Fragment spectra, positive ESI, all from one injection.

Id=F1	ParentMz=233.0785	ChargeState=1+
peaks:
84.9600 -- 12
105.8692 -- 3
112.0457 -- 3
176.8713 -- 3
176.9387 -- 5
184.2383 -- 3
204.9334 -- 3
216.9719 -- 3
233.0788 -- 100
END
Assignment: Likely inorganic or metal-containing ion. This scan alone may not settle the call. Observed at 2 s.

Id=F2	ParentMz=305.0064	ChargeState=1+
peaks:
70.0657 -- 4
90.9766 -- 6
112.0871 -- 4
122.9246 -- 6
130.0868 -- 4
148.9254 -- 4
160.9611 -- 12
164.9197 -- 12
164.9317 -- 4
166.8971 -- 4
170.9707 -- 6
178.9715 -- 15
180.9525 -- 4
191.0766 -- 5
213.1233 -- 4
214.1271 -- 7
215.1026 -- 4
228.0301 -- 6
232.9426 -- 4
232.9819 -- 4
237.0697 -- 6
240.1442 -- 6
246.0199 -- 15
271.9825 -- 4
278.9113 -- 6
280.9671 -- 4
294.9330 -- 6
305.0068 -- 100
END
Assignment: Fragments with one fitting formula: 70.0657 C4H8N+. Commonly read as 70.0657 (proline immonium), though other structures fit. Observed at 17 s.

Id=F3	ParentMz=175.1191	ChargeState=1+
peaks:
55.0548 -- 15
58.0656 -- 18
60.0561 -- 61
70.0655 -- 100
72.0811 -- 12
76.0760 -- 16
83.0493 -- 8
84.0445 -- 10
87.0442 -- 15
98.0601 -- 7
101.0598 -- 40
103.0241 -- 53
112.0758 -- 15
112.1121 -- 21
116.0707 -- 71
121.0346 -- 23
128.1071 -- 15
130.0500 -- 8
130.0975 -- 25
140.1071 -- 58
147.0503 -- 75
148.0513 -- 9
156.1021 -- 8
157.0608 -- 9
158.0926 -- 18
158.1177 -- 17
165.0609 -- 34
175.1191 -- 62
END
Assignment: [M+H]+ of C6H14N4O2; best candidate, uncertain: Arginine, NC(N)=NCCCC(N)C(=O)O. Observed at 19 s.
Fragment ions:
175.1191: C6H15N4O2+ precursor
158.0926: C6H12N3O2+ (NH3 lost)
130.0975: C5H12N3O+ (CH3NO lost)
116.0707: C5H10NO2+ (CH5N3 lost)
98.0601: C5H8NO+ (CH7N3O lost)
87.0442: C4H7O2+ (C2H8N4 lost)
84.0445: C4H6NO+ (C2H9N3O lost)
76.0760: C3H10NO+ (C3H5N3O lost)
72.0811: C4H10N+ (C2H5N3O2 lost)
70.0655: C4H8N+ (C2H7N3O2 lost)
58.0656: C3H8N+ (C3H7N3O2 lost)
55.0548: C4H7+ (C2H8N4O2 lost)
Structure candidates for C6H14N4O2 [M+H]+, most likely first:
Arginine, NC(N)=NCCCC(N)C(=O)O: 58%
none of these: 42%

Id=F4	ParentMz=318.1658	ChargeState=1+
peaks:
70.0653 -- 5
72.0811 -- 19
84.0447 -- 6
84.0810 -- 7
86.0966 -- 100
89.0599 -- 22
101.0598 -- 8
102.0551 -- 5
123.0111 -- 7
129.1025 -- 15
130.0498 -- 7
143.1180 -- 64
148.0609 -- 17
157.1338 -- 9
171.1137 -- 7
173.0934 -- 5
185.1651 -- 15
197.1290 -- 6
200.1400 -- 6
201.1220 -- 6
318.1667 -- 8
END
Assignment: Tentatively Leu-Gly-Glu, CC(C)CC(N)C(=O)NCC(=O)NC(CCC(=O)O)C(=O)O or a related isomer (C13H23N3O6, [M+H]+). Observed at 32 s.
Fragment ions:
318.1667: C13H24N3O6+ precursor
200.1400: C9H18N3O2+ (C4H6O4 lost)
197.1290: C10H17N2O2+ (C3H7NO4 lost)
185.1651: C10H21N2O+ (C3H3NO5 lost)
171.1137: C8H15N2O2+ (C5H9NO4 lost)
157.1338: C8H17N2O+ (C5H7NO5 lost)
148.0609: C5H10NO4+ (C8H14N2O2 lost)
143.1180: C7H15N2O+ (C6H9NO5 lost)
130.0498: C5H8NO3+ (C8H16N2O3 lost)
129.1025: C6H13N2O+ (C7H11NO5 lost)
102.0551: C4H8NO2+
101.0598: C5H9O2+
89.0599: C4H9O2+
86.0966: C5H12N+
84.0810: C5H10N+
84.0447: C4H6NO+
72.0811: C4H10N+
70.0653: C4H8N+

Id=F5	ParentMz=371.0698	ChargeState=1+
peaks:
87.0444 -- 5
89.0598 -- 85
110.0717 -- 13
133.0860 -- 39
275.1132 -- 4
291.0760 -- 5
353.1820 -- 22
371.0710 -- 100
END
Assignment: Fragments with one fitting formula: 110.0717 C5H8N3+, 89.0598 C4H9O2+, 87.0444 C4H7O2+. Commonly read as 110.0717 (histidine immonium), 89.0598 (polyethylene glycol unit), though other structures fit. Observed at 34 s.

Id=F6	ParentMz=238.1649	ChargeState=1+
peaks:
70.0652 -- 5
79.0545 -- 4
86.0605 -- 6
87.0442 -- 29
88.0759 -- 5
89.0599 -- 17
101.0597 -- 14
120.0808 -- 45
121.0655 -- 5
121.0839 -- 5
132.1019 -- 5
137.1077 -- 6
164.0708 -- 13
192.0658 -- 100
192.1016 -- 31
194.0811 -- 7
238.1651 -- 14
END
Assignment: Ion formula probably C10H24NO5+. This ion alone may not settle the call. Observed at 40 s.

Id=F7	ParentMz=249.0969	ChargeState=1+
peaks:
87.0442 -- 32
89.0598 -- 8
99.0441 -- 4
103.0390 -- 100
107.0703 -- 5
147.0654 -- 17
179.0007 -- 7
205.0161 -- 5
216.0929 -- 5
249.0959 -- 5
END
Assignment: C10H17O7+; most likely C10H16O7 as [M+H]+. No structure assigned. Observed at 45 s.
Fragment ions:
249.0959: C10H17O7+ precursor
147.0654: C6H11O4+ (C4H6O3 lost)
107.0703: C4H11O3+ (C6H6O4 lost)
103.0390: C4H7O3+ (C6H10O4 lost)
99.0441: C5H7O2+ (C5H10O5 lost)
89.0598: C4H9O2+ (C6H8O5 lost)
87.0442: C4H7O2+ (C6H10O5 lost)
Structure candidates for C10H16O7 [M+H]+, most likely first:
1,4,7,10,13-pentaoxacyclopentadecane-2,6-dione, O=C1COCC(=O)OCCOCCOCCO1: 19%
1,4,7,10,13-pentaoxacyclopentadecane-2,12-dione, O=C1COCCOCCOCC(=O)OCCO1: 4%
O=C1COCCOCCOCCOC(=O)CO1 (in silico): 3%
O=C1COCCOCC(=O)OCCOCCO1 (in silico): 3%
none of these: 71%

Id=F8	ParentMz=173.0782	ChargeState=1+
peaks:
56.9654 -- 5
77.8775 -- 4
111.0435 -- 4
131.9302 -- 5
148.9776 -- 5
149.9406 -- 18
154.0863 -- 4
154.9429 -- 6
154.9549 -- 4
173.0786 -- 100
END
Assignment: The ion is C6H14NaO4+. This ion alone may not settle the call. Observed at 46 s.

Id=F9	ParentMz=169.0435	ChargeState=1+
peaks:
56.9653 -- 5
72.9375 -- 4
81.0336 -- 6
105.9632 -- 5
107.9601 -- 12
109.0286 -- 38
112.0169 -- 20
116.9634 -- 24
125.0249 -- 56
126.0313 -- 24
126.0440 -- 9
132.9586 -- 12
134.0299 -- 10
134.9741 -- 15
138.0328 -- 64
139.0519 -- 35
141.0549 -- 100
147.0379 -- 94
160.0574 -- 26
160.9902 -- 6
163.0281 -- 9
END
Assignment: Fragments with one fitting formula: 81.0336 C5H5O+. Observed at 96 s.

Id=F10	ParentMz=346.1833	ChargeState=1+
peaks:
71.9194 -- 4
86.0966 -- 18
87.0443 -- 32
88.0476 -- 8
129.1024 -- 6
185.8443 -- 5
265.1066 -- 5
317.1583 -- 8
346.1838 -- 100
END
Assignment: Tentative formulas, best first: C20H28NO2S+ (score 0.30, explains 52%). Fragments with one fitting formula: 129.1024 C6H13N2O+, 87.0443 C4H7O2+, 86.0966 C5H12N+. Commonly read as 86.0966 (leucine or isoleucine immonium), though other structures fit. Observed at 112 s.

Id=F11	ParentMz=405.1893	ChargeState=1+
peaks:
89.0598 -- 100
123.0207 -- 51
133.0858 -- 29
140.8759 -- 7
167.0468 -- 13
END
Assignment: Fragments with one fitting formula: 89.0598 C4H9O2+. Commonly read as 89.0598 (polyethylene glycol unit), though other structures fit. Observed at 118 s.

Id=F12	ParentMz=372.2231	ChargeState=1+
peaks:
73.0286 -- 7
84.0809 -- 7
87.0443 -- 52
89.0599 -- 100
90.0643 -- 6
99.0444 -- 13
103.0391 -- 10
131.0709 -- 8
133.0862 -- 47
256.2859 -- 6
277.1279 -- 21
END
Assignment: C15H34NO9+; most likely C15H30O9 as [M+NH4]+. No structure assigned. Observed at 119 s.
Fragment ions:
277.1279: C12H21O7+ (C3H13NO2 lost)
131.0709: C6H11O3+
103.0391: C4H7O3+
99.0444: C5H7O2+
89.0599: C4H9O2+
87.0443: C4H7O2+
73.0286: C3H5O2+
Structure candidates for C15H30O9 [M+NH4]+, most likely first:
O=C(O)CCOCCOCCOCCOCCOCCOCCO: 23%
COC(=O)COCCOCCOCCOCCOCCOCCO: 10%
none of these: 67%

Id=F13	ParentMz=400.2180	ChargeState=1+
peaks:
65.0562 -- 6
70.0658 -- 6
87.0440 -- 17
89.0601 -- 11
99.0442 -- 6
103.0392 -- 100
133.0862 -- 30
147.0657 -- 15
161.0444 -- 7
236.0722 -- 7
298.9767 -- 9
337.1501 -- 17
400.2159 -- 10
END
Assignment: C16H34NO10+; most likely C16H30O10 as [M+NH4]+. No structure assigned. Observed at 128 s.
Fragment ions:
400.2159: C16H34NO10+ precursor
337.1501: C14H25O9+ (C2H9NO lost)
161.0444: C6H9O5+
147.0657: C6H11O4+
103.0392: C4H7O3+
99.0442: C5H7O2+
89.0601: C4H9O2+
87.0440: C4H7O2+

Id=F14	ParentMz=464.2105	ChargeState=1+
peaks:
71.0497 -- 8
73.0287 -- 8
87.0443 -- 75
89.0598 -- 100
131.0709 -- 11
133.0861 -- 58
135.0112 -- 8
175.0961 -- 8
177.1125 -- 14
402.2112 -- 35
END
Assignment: Tentative formulas, best first: C24H34NO6S+ (score 0.39, explains 100%); C20H34NO11+ (score 0.20, explains 95%). Fragments with one fitting formula: 131.0709 C6H11O3+, 89.0598 C4H9O2+, 87.0443 C4H7O2+, 73.0287 C3H5O2+, 71.0497 C4H7O+. Commonly read as 89.0598 (polyethylene glycol unit), though other structures fit. Observed at 132 s.

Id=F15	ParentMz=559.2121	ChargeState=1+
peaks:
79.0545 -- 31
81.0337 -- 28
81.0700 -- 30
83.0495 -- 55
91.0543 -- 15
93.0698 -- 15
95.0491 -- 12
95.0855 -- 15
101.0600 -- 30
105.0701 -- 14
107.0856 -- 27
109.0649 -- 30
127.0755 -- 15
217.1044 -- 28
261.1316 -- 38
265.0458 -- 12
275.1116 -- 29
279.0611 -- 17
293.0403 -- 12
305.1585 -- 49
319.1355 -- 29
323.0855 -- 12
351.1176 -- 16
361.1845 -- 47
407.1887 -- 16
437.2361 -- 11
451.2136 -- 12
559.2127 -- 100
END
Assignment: Fragments with one fitting formula: 127.0755 C7H11O2+, 109.0649 C7H9O+, 107.0856 C8H11+, 105.0701 C8H9+, 101.0600 C5H9O2+, 95.0855 C7H11+, 95.0491 C6H7O+, 93.0698 C7H9+, 91.0543 C7H7+, 83.0495 C5H7O+, 81.0700 C6H9+, 81.0337 C5H5O+, 79.0545 C6H7+. Commonly read as 91.0543 (benzyl or tropylium), though other structures fit. Observed at 139 s.

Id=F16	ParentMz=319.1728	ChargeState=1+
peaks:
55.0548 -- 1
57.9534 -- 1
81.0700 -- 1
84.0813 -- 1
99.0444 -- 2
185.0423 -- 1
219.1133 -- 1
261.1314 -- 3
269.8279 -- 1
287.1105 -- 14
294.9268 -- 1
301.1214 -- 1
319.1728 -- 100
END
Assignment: Ion formula probably C13H28NaO7+. This ion alone may not settle the call. Observed at 140 s.

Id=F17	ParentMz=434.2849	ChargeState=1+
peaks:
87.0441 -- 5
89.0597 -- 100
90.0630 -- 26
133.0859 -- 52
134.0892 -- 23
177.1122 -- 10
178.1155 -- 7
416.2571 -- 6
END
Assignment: Tentative formulas, best first: C20H40N3O7+ (score 0.42, explains 55%). Fragments with one fitting formula: 89.0597 C4H9O2+, 87.0441 C4H7O2+. Commonly read as 89.0597 (polyethylene glycol unit), though other structures fit. Observed at 157 s.

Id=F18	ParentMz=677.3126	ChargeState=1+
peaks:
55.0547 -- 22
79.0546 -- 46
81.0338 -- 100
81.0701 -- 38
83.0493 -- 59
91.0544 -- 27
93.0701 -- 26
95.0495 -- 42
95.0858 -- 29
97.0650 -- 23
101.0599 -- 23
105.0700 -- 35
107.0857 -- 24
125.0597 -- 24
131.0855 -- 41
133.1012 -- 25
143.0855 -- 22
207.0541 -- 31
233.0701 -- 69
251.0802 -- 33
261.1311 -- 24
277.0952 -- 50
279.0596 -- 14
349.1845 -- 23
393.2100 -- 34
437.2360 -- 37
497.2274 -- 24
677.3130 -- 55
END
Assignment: Fragments with one fitting formula: 143.0855 C11H11+, 131.0855 C10H11+, 125.0597 C7H9O2+, 107.0857 C8H11+, 105.0700 C8H9+, 101.0599 C5H9O2+, 97.0650 C6H9O+, 95.0858 C7H11+, 95.0495 C6H7O+, 93.0701 C7H9+, 91.0544 C7H7+, 83.0493 C5H7O+, 81.0701 C6H9+, 81.0338 C5H5O+, 79.0546 C6H7+, 55.0547 C4H7+. Commonly read as 91.0544 (benzyl or tropylium), though other structures fit. Observed at 159 s.

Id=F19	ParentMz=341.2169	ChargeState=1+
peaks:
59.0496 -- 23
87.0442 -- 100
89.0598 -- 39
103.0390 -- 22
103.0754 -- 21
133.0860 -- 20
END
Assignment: [M+H]+ of C15H32O8; best candidate, uncertain: COCCOCCOCCOCCOCCOCCOCCO. Observed at 160 s.
Fragment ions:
103.0754: C5H11O2+
103.0390: C4H7O3+
89.0598: C4H9O2+
87.0442: C4H7O2+
59.0496: C3H7O+
Structure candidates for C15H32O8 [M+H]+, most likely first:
COCCOCCOCCOCCOCCOCCOCCO: 62%
none of these: 38%

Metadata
Source: Homo sapiens
Instrument: Q Exactive
Study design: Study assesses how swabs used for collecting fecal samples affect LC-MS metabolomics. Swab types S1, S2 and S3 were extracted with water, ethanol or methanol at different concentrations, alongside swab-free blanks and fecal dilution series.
Sample: swab type: S1; material: feces; extract: 50% methanol; method: C18 RP-UHPLC Q Exactive positive
Study: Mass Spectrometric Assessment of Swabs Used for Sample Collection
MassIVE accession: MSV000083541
